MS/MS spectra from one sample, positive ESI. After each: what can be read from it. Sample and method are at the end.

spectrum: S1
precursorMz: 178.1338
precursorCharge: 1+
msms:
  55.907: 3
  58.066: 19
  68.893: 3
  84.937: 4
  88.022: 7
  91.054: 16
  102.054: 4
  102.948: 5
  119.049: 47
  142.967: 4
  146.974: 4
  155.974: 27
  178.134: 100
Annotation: Ion formula probably C10H16N3+. This spectrum alone may not be enough to confirm it. Retention 282 s.

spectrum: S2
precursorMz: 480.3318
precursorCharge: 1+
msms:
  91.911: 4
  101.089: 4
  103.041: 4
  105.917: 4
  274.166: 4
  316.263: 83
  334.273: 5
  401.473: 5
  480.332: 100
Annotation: Ion formula probably C27H46NO6+. Retention 285 s.
Peaks:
- 480.332: C27H46NO6+ (precursor)
- 334.273: C21H36NO2+
- 316.263: C21H34NO+

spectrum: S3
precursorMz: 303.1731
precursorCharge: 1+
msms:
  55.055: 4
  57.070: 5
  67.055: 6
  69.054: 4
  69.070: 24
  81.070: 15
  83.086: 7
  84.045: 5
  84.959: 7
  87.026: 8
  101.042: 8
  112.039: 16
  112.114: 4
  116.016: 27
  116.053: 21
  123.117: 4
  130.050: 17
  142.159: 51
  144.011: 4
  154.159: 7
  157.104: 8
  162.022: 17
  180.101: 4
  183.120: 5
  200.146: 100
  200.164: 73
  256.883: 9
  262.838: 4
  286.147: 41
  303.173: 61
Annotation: Likely 2-[(2-octyl-1,3-thiazolidine-4-carbonyl)amino]acetic acid, CCCCCCCCC1NC(C(=O)NCC(=O)O)CS1 or a close isomer (C14H26N2O3S, [M+H]+). Class: Carboxylic acids and derivatives. Retention 287 s.
Peaks:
- 303.173: C14H27N2O3S+ (precursor)
- 286.147: C14H24NO3S+ (loss of NH3)
- 200.164: C11H22NO2+
- 200.146: C11H22NS+
- 183.120: C11H19S+
- 180.101: C10H14NO2+
- 162.022: C5H8NO3S+
- 157.104: C9H17S+
- 154.159: C10H20N+
- 144.011: C5H6NO2S+
- 142.159: C9H20N+
- 130.050: C5H8NO3+
- 116.053: C5H10NS+
- 116.016: C4H6NOS+
- 112.039: C5H6NO2+
- 101.042: C5H9S+
- 87.026: C4H7S+
- 84.045: C4H6NO+
- 83.086: C6H11+
- 81.070: C6H9+
- 69.070: C5H9+
- 67.055: C5H7+
- 57.070: C4H9+
- 55.055: C4H7+
Structure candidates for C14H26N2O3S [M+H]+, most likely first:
- 0.72 2-[(2-octyl-1,3-thiazolidine-4-carbonyl)amino]acetic acid, CCCCCCCCC1NC(C(=O)NCC(=O)O)CS1
- 0.28 none of these

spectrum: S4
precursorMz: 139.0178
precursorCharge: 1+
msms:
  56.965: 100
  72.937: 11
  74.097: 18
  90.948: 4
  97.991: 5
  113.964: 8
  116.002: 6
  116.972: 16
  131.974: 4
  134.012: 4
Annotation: Reads as inorganic or metal-containing ion. Retention 292 s.

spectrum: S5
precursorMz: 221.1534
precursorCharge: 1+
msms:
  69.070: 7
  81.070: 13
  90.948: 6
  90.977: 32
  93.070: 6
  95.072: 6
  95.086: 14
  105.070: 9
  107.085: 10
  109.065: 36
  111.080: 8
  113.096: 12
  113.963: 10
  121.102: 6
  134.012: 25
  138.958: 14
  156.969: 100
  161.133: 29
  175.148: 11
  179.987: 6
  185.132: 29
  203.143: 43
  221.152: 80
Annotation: Composition C14H21O2+; not identified further. Retention 292 s.
Peaks:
- 221.152: C14H21O2+ (precursor)
- 203.143: C14H19O+ (loss of H2O)
- 185.132: C14H17+ (loss of 2 H2O)
- 175.148: C13H19+ (loss of CH2O2)
- 161.133: C12H17+ (loss of C2H4O2)
- 121.102: C9H13+
- 113.096: C7H13O+
- 111.080: C7H11O+
- 109.065: C7H9O+
- 107.085: C8H11+
- 105.070: C8H9+
- 95.086: C7H11+
- 93.070: C7H9+
- 81.070: C6H9+
- 69.070: C5H9+
Structure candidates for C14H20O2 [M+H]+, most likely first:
- 0.06 CC1=CC2OC3CCC(C)(C2CC1)C31CO1
- 0.03 O=C1C2CC3CCCCC3(O2)C12CCCC2
- 0.03 tricyclo[6.6.0.01,5]tetradecane-6,14-dione, O=C1CC2CCCCCC(=O)C23CCCC13
- 0.88 none of these

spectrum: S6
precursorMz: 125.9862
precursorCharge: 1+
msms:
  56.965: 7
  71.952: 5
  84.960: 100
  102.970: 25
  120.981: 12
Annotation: Probably not a sample metabolite as such: calcium adduct ion, CaC3H4NO2+. Retention 292 s.

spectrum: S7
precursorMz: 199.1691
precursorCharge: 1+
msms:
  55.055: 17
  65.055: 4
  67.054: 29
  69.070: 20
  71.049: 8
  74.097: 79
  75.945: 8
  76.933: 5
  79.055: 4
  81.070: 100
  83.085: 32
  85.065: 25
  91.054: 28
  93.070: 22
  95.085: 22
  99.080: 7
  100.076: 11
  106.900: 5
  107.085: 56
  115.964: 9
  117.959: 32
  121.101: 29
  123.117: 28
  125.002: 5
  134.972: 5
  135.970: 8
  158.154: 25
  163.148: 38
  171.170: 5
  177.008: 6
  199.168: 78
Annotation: Losses from the precursor: 2 H2O to 163.148. Low-mass fragments fit 158.154 C9H20NO+, 123.117 C9H15+, 99.080 C6H11O+, 95.085 C7H11+, 85.065 C5H9O+, 83.085 C6H11+, 81.070 C6H9+, 71.049 C4H7O+, 69.070 C5H9+, 67.054 C5H7+, 55.055 C4H7+. Retention 292 s.

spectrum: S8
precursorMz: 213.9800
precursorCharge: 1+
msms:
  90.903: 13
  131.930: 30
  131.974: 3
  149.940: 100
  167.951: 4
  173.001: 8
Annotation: Reads as inorganic or metal-containing ion. Retention 297 s.

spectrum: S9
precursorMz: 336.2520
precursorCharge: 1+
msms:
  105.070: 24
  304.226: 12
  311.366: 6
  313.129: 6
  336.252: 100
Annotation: Ion formula probably C20H34NO3+. A better scan would help confirm this. Retention 298 s.
Peaks:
- 336.252: C20H34NO3+ (precursor)
- 304.226: C19H30NO2+ (loss of CH4O)
- 105.070: C8H9+

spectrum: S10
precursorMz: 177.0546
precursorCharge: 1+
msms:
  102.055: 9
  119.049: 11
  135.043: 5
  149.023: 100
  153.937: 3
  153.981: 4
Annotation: Likely Monoethyl phthalate, CCOC(=O)c1ccccc1C(=O)O (C10H10O4, [M+H-H2O]+). Retention 298 s.
Peaks:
- 149.023: C8H5O3+ (loss of C2H4)
- 135.043: C8H7O2+ (loss of C2H2O)
- 119.049: C8H7O+ (loss of C2H2O2)
Structure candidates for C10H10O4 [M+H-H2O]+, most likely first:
- 0.73 Monoethyl phthalate, CCOC(=O)c1ccccc1C(=O)O
- 0.27 none of these

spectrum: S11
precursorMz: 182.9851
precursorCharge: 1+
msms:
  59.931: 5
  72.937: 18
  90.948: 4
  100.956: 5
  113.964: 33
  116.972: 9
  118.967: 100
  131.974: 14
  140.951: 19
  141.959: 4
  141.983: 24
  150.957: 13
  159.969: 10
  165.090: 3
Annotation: Reads as inorganic or metal-containing ion. Retention 299 s.

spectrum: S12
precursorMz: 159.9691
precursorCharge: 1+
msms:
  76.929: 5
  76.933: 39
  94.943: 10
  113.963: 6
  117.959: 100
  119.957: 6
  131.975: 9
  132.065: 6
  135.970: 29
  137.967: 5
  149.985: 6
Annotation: Reads as inorganic or metal-containing ion. Retention 299 s.

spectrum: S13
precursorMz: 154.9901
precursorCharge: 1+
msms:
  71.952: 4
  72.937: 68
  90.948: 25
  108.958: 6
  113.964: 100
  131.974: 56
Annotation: Reads as inorganic or metal-containing ion. Retention 299 s.

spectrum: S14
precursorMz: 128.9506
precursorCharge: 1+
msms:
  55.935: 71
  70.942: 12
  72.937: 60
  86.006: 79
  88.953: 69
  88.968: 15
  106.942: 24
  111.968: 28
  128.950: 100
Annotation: Probably not a sample metabolite as such: iron adduct ion, FeC2H3NO2+. Retention 303 s.

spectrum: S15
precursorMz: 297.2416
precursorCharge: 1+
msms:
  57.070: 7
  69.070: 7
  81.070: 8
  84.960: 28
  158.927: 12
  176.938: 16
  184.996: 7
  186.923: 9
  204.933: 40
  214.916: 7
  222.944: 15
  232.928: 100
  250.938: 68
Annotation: Reads as inorganic or metal-containing ion. Retention 303 s.

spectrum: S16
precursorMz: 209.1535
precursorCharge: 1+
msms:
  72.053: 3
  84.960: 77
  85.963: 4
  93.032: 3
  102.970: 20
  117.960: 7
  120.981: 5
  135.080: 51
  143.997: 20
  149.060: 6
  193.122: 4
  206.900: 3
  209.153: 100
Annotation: Ion formula probably C13H21O2+. A better scan would help confirm this. Retention 304 s.

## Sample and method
Organism: Homo sapiens
MS platform: Q Exactive
Run details: time: Visit2; material: blood plasma; sampling clock time: 17:20; method: C18 positive mode Q Exactive; extract: methanol-water (4:1); clinical group: sleep deprivation
Dataset: ONR Primary - Human-Plasma
